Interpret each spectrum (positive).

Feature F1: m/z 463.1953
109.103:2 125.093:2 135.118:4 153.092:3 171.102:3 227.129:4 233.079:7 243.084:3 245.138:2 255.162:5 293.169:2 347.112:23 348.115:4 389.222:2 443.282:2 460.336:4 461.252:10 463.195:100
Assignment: C22H32NaO9+; most likely C22H32O9 as [M+Na]+. No structure assigned. A better scan would help confirm this. Confidence 0.82. Retention time: 321 s.
Annotated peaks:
  463.195 C22H32NaO9+ (precursor)
  347.112 C16H20NaO7+
  255.162 C14H23O4+
  227.129 C12H19O4+
  171.102 C9H15O3+
  153.092 C9H13O2+
  135.118 C10H15+
  125.093 C6H14NaO+
  109.103 C8H13+

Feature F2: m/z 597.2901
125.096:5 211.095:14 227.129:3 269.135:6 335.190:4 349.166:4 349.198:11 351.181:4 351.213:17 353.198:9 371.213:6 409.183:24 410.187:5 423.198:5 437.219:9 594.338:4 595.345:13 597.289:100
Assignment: Best ion formula, uncertain: C28H46NaO12+. Retention time: 325 s.
Annotated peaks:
  597.289 C28H46NaO12+ (precursor)
  351.213 C18H32NaO5+
  227.129 C12H19O4+
  125.096 C8H13O+

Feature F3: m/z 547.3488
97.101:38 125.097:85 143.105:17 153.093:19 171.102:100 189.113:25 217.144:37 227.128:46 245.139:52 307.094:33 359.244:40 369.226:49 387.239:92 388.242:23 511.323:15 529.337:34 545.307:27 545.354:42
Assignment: Neutral losses: H2O to 529.337. By mass alone: 97.101 C7H13+. Candidate ion formulas, none certain: C29H47N4O6+ (87% of fragment height); C27H52N2O7P+ (87% of fragment height). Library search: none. Retention time: 334 s.

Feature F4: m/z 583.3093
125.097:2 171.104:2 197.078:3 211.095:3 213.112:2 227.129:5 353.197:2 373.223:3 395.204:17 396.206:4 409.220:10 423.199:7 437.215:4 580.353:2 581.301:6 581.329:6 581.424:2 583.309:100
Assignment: Best ion formula, uncertain: C28H48NaO11+. Retention time: 329 s.
Annotated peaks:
  583.309 C28H48NaO11+ (precursor)
  437.215 C21H34NaO8+
  423.199 C20H32NaO8+
  227.129 C12H19O4+
  197.078 C8H14NaO4+
  125.097 C8H13O+

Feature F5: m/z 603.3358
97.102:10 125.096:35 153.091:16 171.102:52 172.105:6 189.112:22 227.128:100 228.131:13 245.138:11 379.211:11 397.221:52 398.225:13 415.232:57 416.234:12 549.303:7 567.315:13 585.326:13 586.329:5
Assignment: Best ion formula, uncertain: C30H51O12+. Retention time: 346 s.
Annotated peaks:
  585.326 C30H49O11+ loss of H2O
  567.315 C30H47O10+ loss of 2 H2O
  549.303 C30H45O9+ loss of 3 H2O
  415.232 C21H35O8+
  397.221 C21H33O7+
  379.211 C21H31O6+
  245.138 C12H21O5+
  227.128 C12H19O4+
  189.112 C9H17O4+
  171.102 C9H15O3+
  153.091 C9H13O2+
  125.096 C8H13O+
  97.102 C7H13+

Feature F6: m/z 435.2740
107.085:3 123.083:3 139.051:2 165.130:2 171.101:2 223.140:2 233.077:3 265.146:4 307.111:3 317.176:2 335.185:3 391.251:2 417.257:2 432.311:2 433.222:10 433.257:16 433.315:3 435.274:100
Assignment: By mass alone: 165.130 C11H17O+. No confident formula. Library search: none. Retention time: 313 s.

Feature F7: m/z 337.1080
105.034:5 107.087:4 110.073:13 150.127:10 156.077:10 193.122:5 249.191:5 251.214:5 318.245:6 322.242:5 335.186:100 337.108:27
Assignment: Best ion formula, uncertain: C18H18NaO5+. This ion alone may not settle the call. Some main peaks are unassigned, so the spectrum may be mixed. Retention time: 297 s.

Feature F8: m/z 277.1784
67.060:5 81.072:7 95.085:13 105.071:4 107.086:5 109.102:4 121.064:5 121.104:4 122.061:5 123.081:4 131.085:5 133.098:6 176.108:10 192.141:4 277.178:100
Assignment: Best ion formula, uncertain: C15H26NaO3+. A better scan would help confirm this. Confidence 0.72. Retention time: 319 s.
Annotated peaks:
  277.178 C15H26NaO3+ (precursor)
  123.081 C8H11O+
  109.102 C8H13+
  107.086 C8H11+
  105.071 C8H9+
  95.085 C7H11+
  81.072 C6H9+
Possible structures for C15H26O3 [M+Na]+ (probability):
  15-hydroxyculmorin, CC1(CO)CCCC2(C)C3C(O)CC2(C)C(O)C31 (0.07)
  5-hydroxyculmorin, CC1(C)C(O)CCC2(C)C3C(O)CC2(C)C(O)C31 (0.03)
  other (0.90)

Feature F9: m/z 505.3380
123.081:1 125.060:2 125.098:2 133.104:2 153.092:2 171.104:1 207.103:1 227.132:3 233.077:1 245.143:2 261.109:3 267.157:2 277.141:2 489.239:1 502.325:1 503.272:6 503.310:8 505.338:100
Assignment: No confident formula. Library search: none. Retention time: 297 s.

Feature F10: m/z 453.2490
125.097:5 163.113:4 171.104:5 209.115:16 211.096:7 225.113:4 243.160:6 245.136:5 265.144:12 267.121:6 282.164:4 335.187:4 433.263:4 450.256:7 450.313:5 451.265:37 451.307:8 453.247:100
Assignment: Best ion formula, uncertain: C23H34N4NaO4+. This ion alone may not settle the call. Confidence 0.69. Retention time: 312 s.
Annotated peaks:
  453.247 C23H34N4NaO4+ (precursor)
  267.121 C13H16N4NaO+
  245.136 C11H18N4NaO+
  163.113 C11H15O+
  125.097 C8H13O+

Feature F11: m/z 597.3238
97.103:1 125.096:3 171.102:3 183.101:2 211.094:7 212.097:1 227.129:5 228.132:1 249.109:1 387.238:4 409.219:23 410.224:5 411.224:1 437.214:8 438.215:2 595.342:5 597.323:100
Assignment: Best ion formula, uncertain: C29H50NaO11+. Retention time: 340 s.
Annotated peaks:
  597.323 C29H50NaO11+ (precursor)
  437.214 C21H34NaO8+
  249.109 C12H18NaO4+
  227.129 C12H19O4+
  171.102 C9H15O3+
  97.103 C7H13+

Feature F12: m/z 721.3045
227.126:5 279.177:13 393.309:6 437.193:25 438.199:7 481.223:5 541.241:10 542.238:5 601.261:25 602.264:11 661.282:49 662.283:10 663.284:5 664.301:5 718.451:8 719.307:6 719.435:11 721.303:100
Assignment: Best ion formula, uncertain: C34H50NaO15+. Confidence 0.61. Retention time: 344 s.
Annotated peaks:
  721.303 C34H50NaO15+ (precursor)
  661.282 C32H46NaO13+ loss of C2H4O2
  541.241 C28H38NaO9+
  437.193 C24H30NaO6+
  393.309 C26H42NaO+

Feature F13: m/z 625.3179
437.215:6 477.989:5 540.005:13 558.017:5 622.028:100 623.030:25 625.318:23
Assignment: Best ion formula, uncertain: C30H50NaO12+. This ion alone may not settle the call. Some main peaks are unassigned, so the spectrum may be mixed. Retention time: 347 s.

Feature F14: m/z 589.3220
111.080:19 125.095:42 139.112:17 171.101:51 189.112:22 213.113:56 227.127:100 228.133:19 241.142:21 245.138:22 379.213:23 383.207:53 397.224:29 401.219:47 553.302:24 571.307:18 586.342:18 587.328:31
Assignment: Best ion formula, uncertain: C29H49O12+. Retention time: 337 s.
Annotated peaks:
  571.307 C29H47O11+ loss of H2O
  553.302 C29H45O10+ loss of 2 H2O
  401.219 C20H33O8+
  397.224 C21H33O7+
  383.207 C20H31O7+
  379.213 C21H31O6+
  245.138 C12H21O5+
  241.142 C13H21O4+
  227.127 C12H19O4+
  213.113 C11H17O4+
  189.112 C9H17O4+
  171.101 C9H15O3+
  139.112 C9H15O+
  125.095 C8H13O+
  111.080 C7H11O+

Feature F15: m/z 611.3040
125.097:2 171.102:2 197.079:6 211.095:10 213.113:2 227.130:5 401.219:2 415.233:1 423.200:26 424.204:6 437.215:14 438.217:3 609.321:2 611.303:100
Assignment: Best ion formula, uncertain: C29H48NaO12+. Retention time: 335 s.
Annotated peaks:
  611.303 C29H48NaO12+ (precursor)
  227.130 C12H19O4+
  213.113 C11H17O4+
  171.102 C9H15O3+
  125.097 C8H13O+

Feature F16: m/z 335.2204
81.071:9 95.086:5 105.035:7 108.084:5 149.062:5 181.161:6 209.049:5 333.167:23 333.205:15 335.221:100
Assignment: Best ion formula, uncertain: C18H32NaO4+. A better scan would help confirm this. Retention time: 326 s.

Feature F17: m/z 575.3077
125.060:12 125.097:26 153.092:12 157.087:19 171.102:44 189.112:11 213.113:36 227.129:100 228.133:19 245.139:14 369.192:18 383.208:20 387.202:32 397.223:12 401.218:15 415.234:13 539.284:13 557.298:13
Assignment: Best ion formula, uncertain: C28H47O12+. Retention time: 324 s.
Annotated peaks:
  557.298 C28H45O11+ loss of H2O
  539.284 C28H43O10+ loss of 2 H2O
  415.234 C21H35O8+
  401.218 C20H33O8+
  397.223 C21H33O7+
  387.202 C19H31O8+
  383.208 C20H31O7+
  369.192 C19H29O7+
  245.139 C12H21O5+
  227.129 C12H19O4+
  213.113 C11H17O4+
  189.112 C9H17O4+
  171.102 C9H15O3+
  157.087 C8H13O3+
  153.092 C9H13O2+
  125.097 C8H13O+
  125.060 C7H9O2+

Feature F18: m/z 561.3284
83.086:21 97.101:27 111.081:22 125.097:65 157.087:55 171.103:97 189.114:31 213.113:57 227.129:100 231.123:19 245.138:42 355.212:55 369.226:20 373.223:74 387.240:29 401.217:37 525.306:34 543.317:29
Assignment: Best ion formula, uncertain: C28H49O11+. Retention time: 329 s.
Annotated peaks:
  543.317 C28H47O10+ loss of H2O
  525.306 C28H45O9+ loss of 2 H2O
  401.217 C20H33O8+
  387.240 C20H35O7+
  373.223 C19H33O7+
  369.226 C20H33O6+
  355.212 C19H31O6+
  245.138 C12H21O5+
  231.123 C11H19O5+
  227.129 C12H19O4+
  213.113 C11H17O4+
  189.114 C9H17O4+
  171.103 C9H15O3+
  157.087 C8H13O3+
  125.097 C8H13O+
  111.081 C7H11O+
  97.101 C7H13+
  83.086 C6H11+

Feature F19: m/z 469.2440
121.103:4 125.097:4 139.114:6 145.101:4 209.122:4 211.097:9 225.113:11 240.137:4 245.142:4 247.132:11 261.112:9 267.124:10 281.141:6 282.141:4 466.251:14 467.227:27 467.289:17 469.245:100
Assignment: By mass alone: 139.114 C9H15O+, 121.103 C9H13+. No confident formula. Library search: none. Retention time: 302 s.

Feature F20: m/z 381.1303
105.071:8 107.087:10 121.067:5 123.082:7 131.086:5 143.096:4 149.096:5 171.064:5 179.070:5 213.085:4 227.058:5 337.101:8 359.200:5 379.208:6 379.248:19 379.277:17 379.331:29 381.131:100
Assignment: Best ion formula, uncertain: C20H22NaO6+. A better scan would help confirm this. Retention time: 348 s.

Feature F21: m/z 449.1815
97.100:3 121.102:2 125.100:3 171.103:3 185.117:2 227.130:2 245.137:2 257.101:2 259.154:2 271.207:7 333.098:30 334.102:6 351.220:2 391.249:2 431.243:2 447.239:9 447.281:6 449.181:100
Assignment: Best ion formula, uncertain: C21H30NaO9+. A better scan would help confirm this. Confidence 0.71. Retention time: 302 s.
Annotated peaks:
  449.181 C21H30NaO9+ (precursor)
  333.098 C15H18NaO7+
  227.130 C12H19O4+
  185.117 C10H17O3+
  171.103 C9H15O3+
  121.102 C9H13+
  97.100 C7H13+

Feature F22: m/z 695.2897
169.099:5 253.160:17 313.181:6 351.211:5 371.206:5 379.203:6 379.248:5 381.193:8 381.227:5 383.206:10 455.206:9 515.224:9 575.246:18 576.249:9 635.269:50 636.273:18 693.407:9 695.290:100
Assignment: Best ion formula, uncertain: C32H48NaO15+. Confidence 0.58. Retention time: 328 s.
Annotated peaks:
  695.290 C32H48NaO15+ (precursor)
  635.269 C30H44NaO13+ loss of C2H4O2
  515.224 C26H36NaO9+

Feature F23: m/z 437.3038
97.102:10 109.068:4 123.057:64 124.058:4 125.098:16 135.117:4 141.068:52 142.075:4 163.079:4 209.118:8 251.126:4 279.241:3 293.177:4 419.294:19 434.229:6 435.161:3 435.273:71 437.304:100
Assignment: Best ion formula, uncertain: C24H41N2O5+. A better scan would help confirm this. Confidence 0.72. Retention time: 298 s.
Annotated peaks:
  437.304 C24H41N2O5+ (precursor)
  419.294 C24H39N2O4+ loss of H2O
  293.177 C17H25O4+
  279.241 C17H31N2O+
  251.126 C14H19O4+
  209.118 C12H17O3+
  141.068 C6H9N2O2+
  135.117 C10H15+
  125.098 C8H13O+
  123.057 C6H7N2O+
  97.102 C7H13+

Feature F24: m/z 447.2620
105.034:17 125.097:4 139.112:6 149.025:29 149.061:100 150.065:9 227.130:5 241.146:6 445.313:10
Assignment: Best ion formula, uncertain: C22H39O9+. Retention time: 307 s.
Annotated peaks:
  241.146 C13H21O4+
  227.130 C12H19O4+
  149.061 C9H9O2+
  149.025 C8H5O3+
  139.112 C9H15O+
  125.097 C8H13O+
  105.034 C7H5O+

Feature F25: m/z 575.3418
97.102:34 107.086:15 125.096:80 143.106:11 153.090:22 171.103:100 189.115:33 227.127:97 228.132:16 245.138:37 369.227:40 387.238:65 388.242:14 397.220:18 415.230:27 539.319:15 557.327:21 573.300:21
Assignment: Best ion formula, uncertain: C29H51O11+. Retention time: 342 s.
Annotated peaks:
  557.327 C29H49O10+ loss of H2O
  539.319 C29H47O9+ loss of 2 H2O
  415.230 C21H35O8+
  397.220 C21H33O7+
  387.238 C20H35O7+
  369.227 C20H33O6+
  245.138 C12H21O5+
  227.127 C12H19O4+
  171.103 C9H15O3+
  153.090 C9H13O2+
  143.106 C8H15O2+
  125.096 C8H13O+
  107.086 C8H11+
  97.102 C7H13+

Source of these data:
Source: Homo sapiens
Acquired on: maXis
This injection: method: C18 RP-UHPLC, positive, Bruker maXis Impact; clinical group: pregnant; material: rectal swab; treatment: after probiotic supplement
Project: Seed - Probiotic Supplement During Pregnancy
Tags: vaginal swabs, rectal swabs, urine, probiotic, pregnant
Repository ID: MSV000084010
